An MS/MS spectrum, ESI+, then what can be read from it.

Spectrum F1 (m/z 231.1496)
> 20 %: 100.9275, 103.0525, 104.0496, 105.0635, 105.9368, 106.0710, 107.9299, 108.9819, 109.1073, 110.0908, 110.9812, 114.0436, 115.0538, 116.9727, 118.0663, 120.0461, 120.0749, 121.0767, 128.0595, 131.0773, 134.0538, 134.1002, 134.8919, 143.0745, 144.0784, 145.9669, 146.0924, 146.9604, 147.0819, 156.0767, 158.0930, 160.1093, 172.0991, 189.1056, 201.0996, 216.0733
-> Best ion formula, uncertain: C14H19N2O+. The call may need more than this one scan. Much of the strong signal is not assigned to this ion. Retention time: 25.6 min.

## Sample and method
Listed for the study as a whole: rat, mouse
MS platform: 6530 QTOF/MS
Preparation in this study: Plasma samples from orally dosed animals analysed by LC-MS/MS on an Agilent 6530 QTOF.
Run details: material: plasma; time: 4 h
Project: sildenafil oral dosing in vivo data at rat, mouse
